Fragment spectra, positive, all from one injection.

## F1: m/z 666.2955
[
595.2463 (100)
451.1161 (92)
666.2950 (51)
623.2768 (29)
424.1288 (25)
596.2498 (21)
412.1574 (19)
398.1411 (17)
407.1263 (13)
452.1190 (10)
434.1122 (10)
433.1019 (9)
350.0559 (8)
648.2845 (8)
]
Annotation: No annotation. tR 458 s.

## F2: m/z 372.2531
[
372.2530 (100) precursor
182.1177 (40) C10H16NO2+
200.0920 (37)
200.1283 (35) C10H18NO3+
354.2427 (33) C23H32NO2+ (H2O lost)
196.0970 (33) C10H14NO3+
156.1017 (22) C8H14NO2+
173.1325 (17) C13H17+
214.1075 (16)
181.0496 (15)
136.1122 (13) C9H14N+
178.0864 (12) C10H12NO2+
155.1068 (12) C9H15O2+
95.0856 (11) C7H11+
]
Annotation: Likely formula C23H33NO3 ([M+H]+, ion C23H34NO3+). A better scan would help confirm this. tR 445 s.

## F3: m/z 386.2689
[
386.2679 (100) precursor
214.1075 (88)
368.2584 (54) C24H34NO2+ (H2O lost)
170.1176 (43) C9H16NO2+
173.1326 (28) C13H17+
196.1334 (24) C11H18NO2+
191.1796 (15) C14H23+
369.2613 (10)
175.1482 (9) C13H19+
196.0968 (9) C10H14NO3+
199.1483 (7) C15H19+
95.0856 (7) C7H11+
182.1176 (6) C10H16NO2+
215.1108 (6)
]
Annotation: Likely formula C24H35NO3 ([M+H]+, ion C24H36NO3+). tR 444 s.

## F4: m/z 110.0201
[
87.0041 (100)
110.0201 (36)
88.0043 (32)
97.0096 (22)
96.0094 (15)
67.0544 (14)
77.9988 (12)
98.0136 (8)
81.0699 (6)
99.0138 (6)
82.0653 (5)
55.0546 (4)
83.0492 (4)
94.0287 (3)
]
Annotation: Likely magnesium adduct ion: MgC2H4N3O+. tR 444 s.

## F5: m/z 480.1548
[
354.0627 (100) C18H16ClNaO4+•
355.0698 (69) C18H17ClNaO4+
439.1281 (50) C23H25ClNaO5+ (C2H3N lost)
440.1315 (8)
356.0738 (7)
355.2230 (5)
396.0971 (4)
]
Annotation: Ion formula probably C25H28ClNNaO5+. This ion alone may not settle the call. tR 461 s.

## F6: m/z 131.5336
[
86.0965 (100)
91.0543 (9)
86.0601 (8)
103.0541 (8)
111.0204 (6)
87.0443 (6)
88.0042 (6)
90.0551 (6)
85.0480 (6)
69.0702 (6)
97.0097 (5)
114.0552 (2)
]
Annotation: Unassigned. tR 443 s.

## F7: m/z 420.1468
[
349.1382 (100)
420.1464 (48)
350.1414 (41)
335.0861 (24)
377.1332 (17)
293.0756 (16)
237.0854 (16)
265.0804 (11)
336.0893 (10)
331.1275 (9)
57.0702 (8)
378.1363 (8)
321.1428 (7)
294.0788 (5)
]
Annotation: Small ions: 57.0702 C4H9+. tR 462 s.

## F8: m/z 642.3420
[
191.1068 (100) C12H15O2+
135.0805 (91) C9H11O+
475.2480 (12) C30H35O5+
133.0648 (11) C9H9O+
173.0961 (11) C12H13O+
325.1797 (10) C21H25O3+
161.0961 (9) C11H13O+
107.0491 (8) C7H7O+
192.1104 (7)
147.0806 (6) C10H11O+
159.0805 (4) C11H11O+
136.0840 (4)
189.0914 (4)
419.2223 (3)
]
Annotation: [M+NH4]+ of C39H44O7, probably CC(C)(c1ccc(OCC(O)COc2ccc(C(C)(C)c3ccc(OCC4CO4)cc3)cc2)cc1)c1ccc(OCC2CO2)cc1. tR 454 s.
Candidates for C39H44O7 [M+NH4]+, with the chance of each: 0.70 CC(C)(c1ccc(OCC(O)COc2ccc(C(C)(C)c3ccc(OCC4CO4)cc3)cc2)cc1)c1ccc(OCC2CO2)cc1; 0.30 something else

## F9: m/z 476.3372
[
315.2317 (100) C21H31O2+
69.0700 (75) C5H9+
125.1326 (30) C9H17+
83.0856 (24) C6H11+
57.0702 (20) C4H9+
273.2217 (17) C19H29O+
316.2359 (13)
135.0803 (13) C9H11O+
191.1066 (12) C12H15O2+
95.0855 (12) C7H11+
81.0700 (11) C6H9+
127.0753 (11) C7H11O2+
86.0600 (11)
417.2589 (10)
]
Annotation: Ion formula probably C28H46NO5+. tR 455 s.

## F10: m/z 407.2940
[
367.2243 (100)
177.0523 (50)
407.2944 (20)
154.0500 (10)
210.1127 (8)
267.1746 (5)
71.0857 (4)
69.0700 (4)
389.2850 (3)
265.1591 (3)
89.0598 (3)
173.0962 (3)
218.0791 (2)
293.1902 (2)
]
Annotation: Ion formula probably C28H39O2+. This ion alone may not settle the call. Much of the strong signal is not assigned to this ion. tR 441 s.

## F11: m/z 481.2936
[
481.2917 (100) precursor
355.2245 (17) C21H32NaO3+
89.0598 (3)
356.2271 (2)
413.1830 (2)
463.2753 (2)
414.1827 (2)
133.0861 (2)
71.0856 (2) C5H11+
95.0855 (2) C7H11+
57.0702 (2) C4H9+
465.3804 (1)
69.0701 (1) C5H9+
109.1013 (1) C8H13+
]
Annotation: Likely formula C28H42O5 ([M+Na]+, ion C28H42NaO5+). Class: Prenol lipids. tR 438 s.
Candidates for C28H42O5 [M+Na]+, with the chance of each: 0.22 Chaxine B, CC(C)C(C)C=CC(C)C1CCC2C(=CC(=O)OC3(C)CCC(O)CC3=O)C(=O)CCC21C; 0.78 something else

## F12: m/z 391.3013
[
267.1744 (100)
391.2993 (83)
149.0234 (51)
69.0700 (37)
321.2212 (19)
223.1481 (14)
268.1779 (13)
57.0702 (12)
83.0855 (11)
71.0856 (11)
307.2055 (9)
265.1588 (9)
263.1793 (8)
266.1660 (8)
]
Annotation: Small ions: 83.0855 C6H11+, 71.0856 C5H11+, 69.0700 C5H9+, 57.0702 C4H9+. tR 459 s.

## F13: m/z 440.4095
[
440.4098 (100) precursor
340.3210 (66) C21H42NO2+
283.2632 (40) C18H35O2+
201.1639 (32) C15H21+
62.0603 (17) C2H8NO+
400.2484 (16)
102.0914 (15) C5H12NO+
196.0970 (13)
300.2897 (12) C18H38NO2+
69.0700 (10) C5H9+
341.3244 (10)
81.0700 (8) C6H9+
123.1169 (8) C9H15+
85.0649 (7) C5H9O+
]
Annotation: Ion formula probably C27H54NO3+. tR 443 s.
Candidates for C27H53NO3 [M+H]+, with the chance of each: 0.14 CCCCCCCCCCCCCCCC(=O)OCCN1C(C)(C)CC(O)CC1(C)C (in silico); 0.86 something else

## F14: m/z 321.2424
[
321.2423 (100) precursor
179.1431 (44) C12H19O+
265.1799 (16) C16H25O3+ (C4H8 lost)
123.0805 (15) C8H11O+
95.0855 (5) C7H11+
303.2319 (5) C20H31O2+ (H2O lost)
81.0699 (4) C6H9+
280.2636 (4)
180.1465 (4)
121.1012 (3) C9H13+
69.0700 (3) C5H9+
109.1012 (3) C8H13+
107.0856 (2) C8H11+
71.0856 (2) C5H11+
]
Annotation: A weak lead: FA 20:4;O, C20H32O3, [M+H]+. tR 450 s.

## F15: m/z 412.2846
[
214.1074 (100)
182.1176 (71) C10H16NO2+
412.2845 (60) precursor
394.2739 (27) C26H36NO2+ (H2O lost)
170.1176 (17) C9H16NO2+
213.1638 (14) C16H21+
196.0968 (11) C10H14NO3+
225.1639 (11) C17H21+
231.1743 (9) C16H23O+
143.0856 (9) C11H11+
217.1949 (8) C16H25+
384.2898 (8) C25H38NO2+ (CO lost)
196.1333 (7) C11H18NO2+
215.1108 (7)
]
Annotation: Ion formula C26H38NO3+; adduct and structure open. Class: Prenol lipids. tR 453 s.

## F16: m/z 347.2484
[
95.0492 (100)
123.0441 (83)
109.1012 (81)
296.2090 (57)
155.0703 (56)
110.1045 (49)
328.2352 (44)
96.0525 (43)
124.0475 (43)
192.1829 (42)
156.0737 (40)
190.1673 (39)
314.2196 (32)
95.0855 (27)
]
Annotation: Small ions: 123.0441 C7H7O2+, 109.1012 C8H13+, 95.0855 C7H11+, 95.0492 C6H7O+. tR 443 s.

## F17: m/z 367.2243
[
367.2241 (100) precursor
177.0522 (88) C8H10NaO3+
218.0788 (4)
178.0556 (4)
]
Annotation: Ion formula probably C22H32NaO3+. Class: Prenol lipids. tR 440 s.
Candidates for C22H32O3 [M+Na]+, with the chance of each: 0.19 Tricycloalternarene 4a, COC1CCC(=O)C2=C1OC1(C)CC=C(C(C)CCC=C(C)C)C1C2; 0.16 Tricycloalternarene 4b, COC1CCC2=C(CC3C(C(C)CCC=C(C)C)=CCC3(C)O2)C1=O; 0.65 something else

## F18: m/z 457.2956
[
208.1334 (100)
181.1224 (98) C11H17O2+
457.2951 (88) precursor
226.1440 (82)
69.0700 (81) C5H9+
137.1326 (67) C10H17+
95.0856 (67) C7H11+
107.0856 (56) C8H11+
83.0856 (56) C6H11+
81.0700 (54) C6H9+
189.0913 (51) C12H13O2+
109.1013 (50) C8H13+
85.0649 (47) C5H9O+
121.1012 (47) C9H13+
]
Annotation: Ion formula C28H41O5+; adduct and structure open. A better scan would help confirm this. tR 442 s.

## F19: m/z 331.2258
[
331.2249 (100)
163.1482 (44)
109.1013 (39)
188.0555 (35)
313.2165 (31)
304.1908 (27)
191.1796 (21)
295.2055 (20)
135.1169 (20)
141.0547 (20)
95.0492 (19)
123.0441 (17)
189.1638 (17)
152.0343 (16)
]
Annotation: Neutral losses: H2O to 313.2165, 2 H2O to 295.2055. Small ions: 163.1482 C12H19+, 141.0547 C7H9O3+, 135.1169 C10H15+, 123.0441 C7H7O2+, 109.1013 C8H13+, 95.0492 C6H7O+. tR 465 s.

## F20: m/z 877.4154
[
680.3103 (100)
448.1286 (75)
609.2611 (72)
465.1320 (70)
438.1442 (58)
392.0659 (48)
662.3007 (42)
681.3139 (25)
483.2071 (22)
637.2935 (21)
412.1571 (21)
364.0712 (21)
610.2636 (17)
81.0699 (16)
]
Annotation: Small ions: 81.0699 C6H9+. tR 455 s.

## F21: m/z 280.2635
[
280.2639 (100) precursor
95.0856 (100) C7H11+
263.2371 (97) C18H31O+ (NH3 lost)
81.0699 (93) C6H9+
109.1012 (73) C8H13+
245.2265 (62) C18H29+ (H2O + NH3 lost)
67.0544 (53) C5H7+
83.0855 (46) C6H11+
123.1169 (46) C9H15+
69.0700 (44) C5H9+
97.1012 (35) C7H13+
137.1326 (24) C10H17+
121.1012 (23) C9H13+
135.1169 (22) C10H15+
]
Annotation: A weak lead: FA 18:2 amide, C18H33NO, [M+H]+. tR 458 s.

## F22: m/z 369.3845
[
324.3260 (100) C21H42NO+ (C2H7N lost)
369.3838 (80) precursor
325.3293 (15)
116.1070 (14) C6H14NO+
106.0500 (9)
123.1169 (8) C9H15+
283.2630 (8)
340.3207 (7)
81.0699 (5) C6H9+
316.2119 (5)
309.2787 (3)
95.0855 (3)
86.0964 (3)
210.1488 (3)
]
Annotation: [M+H]+ of C23H48N2O; probably Stearamidopropyl dimethylamine, CCCCCCCCCCCCCCCCCC(=O)NCCCN(C)C or a near isomer. tR 439 s.
Candidates for C23H48N2O [M+H]+, with the chance of each: 0.75 Stearamidopropyl dimethylamine, CCCCCCCCCCCCCCCCCC(=O)NCCCN(C)C; 0.25 something else

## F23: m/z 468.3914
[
89.0598 (100)
133.0860 (53)
57.0702 (33) C4H9+
451.3631 (30) C24H51O7+ (NH3 lost)
71.0856 (28) C5H11+
85.1012 (22) C6H13+
177.1122 (18)
283.1751 (15) C12H27O7+
109.1013 (15) C8H13+
257.2478 (8) C16H33O2+
69.0700 (8) C5H9+
67.0544 (7) C5H7+
427.2836 (6)
130.0863 (6)
]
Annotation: [M+NH4]+ of C24H50O7; a weak lead is Hexaethylene glycol monododecyl ether, CCCCCCCCCCCCOCCOCCOCCOCCOCCOCCO or something close to it. tR 438 s.
Candidates for C24H50O7 [M+NH4]+, with the chance of each: 0.55 Hexaethylene glycol monododecyl ether, CCCCCCCCCCCCOCCOCCOCCOCCOCCOCCO; 0.45 something else

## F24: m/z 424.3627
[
89.0597 (100)
133.0860 (51)
71.0492 (47) C4H7O+
407.3383 (32) C22H47O6+ (NH3 lost)
57.0702 (31) C4H9+
71.0856 (29) C5H11+
69.0700 (28) C5H9+
95.0856 (20) C7H11+
239.1489 (20) C10H23O6+
85.1012 (20) C6H13+
81.0700 (15) C6H9+
189.0911 (14)
83.0855 (13) C6H11+
123.1168 (13) C9H15+
]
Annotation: [M+NH4]+ of C22H46O6; a weak lead is Laureth-5, CCCCCCCCCCCCOCCOCCOCCOCCOCCO or something close to it. tR 439 s.
Candidates for C22H46O6 [M+NH4]+, with the chance of each: 0.52 Laureth-5, CCCCCCCCCCCCOCCOCCOCCOCCOCCO; 0.03 CCCCCCCCCCCCC(O)COCCOCCOCCOCCO; 0.45 something else

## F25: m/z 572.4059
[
184.0734 (100) C5H15NO4P+
572.4069 (33) precursor
86.0964 (21) C5H12N+
104.1070 (11) C5H14NO+
124.9999 (8) C2H6O4P+
60.0811 (4) C3H10N+
185.0771 (2)
]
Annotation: A weak lead: LPC 23:2 or its isomer PC O-23:2, C31H60NO7P, [M+H-H2O]+. tR 437 s.

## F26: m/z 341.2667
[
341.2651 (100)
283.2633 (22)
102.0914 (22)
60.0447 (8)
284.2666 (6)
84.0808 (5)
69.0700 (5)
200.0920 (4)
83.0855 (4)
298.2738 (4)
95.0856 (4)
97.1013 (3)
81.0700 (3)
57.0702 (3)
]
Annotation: Small ions: 102.0914 C5H12NO+, 97.1013 C7H13+, 95.0856 C7H11+, 84.0808 C5H10N+, 83.0855 C6H11+, 81.0700 C6H9+, 69.0700 C5H9+, 60.0447 C2H6NO+, 57.0702 C4H9+. Commonly read as 84.0808 (lysine or pipecolate immonium), though other structures fit. tR 440 s.

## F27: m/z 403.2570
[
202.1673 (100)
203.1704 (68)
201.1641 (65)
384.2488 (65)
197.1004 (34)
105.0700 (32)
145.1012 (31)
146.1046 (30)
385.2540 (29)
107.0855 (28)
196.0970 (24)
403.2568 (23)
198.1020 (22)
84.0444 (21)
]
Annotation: Small ions: 145.1012 C11H13+, 107.0855 C8H11+, 105.0700 C8H9+, 84.0444 C4H6NO+. Commonly read as 84.0444 (glutamate or glutamine fragment), though other structures fit. tR 439 s.

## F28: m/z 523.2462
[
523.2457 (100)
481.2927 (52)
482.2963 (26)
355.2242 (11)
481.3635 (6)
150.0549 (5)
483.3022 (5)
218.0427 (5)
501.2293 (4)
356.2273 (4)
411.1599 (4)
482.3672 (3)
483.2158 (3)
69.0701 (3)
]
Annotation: Ion formula C29H40KO6+; adduct and structure open. This ion alone may not settle the call. tR 460 s.

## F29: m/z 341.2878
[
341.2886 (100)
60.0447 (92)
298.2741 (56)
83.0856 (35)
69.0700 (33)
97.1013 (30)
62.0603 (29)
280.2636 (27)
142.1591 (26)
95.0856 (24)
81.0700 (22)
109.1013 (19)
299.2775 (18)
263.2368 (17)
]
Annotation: Small ions: 142.1591 C9H20N+, 109.1013 C8H13+, 97.1013 C7H13+, 95.0856 C7H11+, 83.0856 C6H11+, 81.0700 C6H9+, 69.0700 C5H9+, 62.0603 C2H8NO+, 60.0447 C2H6NO+. tR 445 s.

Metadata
Organism or sample type: Alternaria
Instrument: Q Exactive
Study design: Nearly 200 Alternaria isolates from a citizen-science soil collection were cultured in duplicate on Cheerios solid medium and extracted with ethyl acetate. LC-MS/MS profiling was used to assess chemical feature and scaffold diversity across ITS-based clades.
Extract: ethyl acetate
Material: fungal culture extract
Time: 3 weeks
Method: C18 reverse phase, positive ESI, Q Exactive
Study: Chemical and Genetic Fungal Diversity
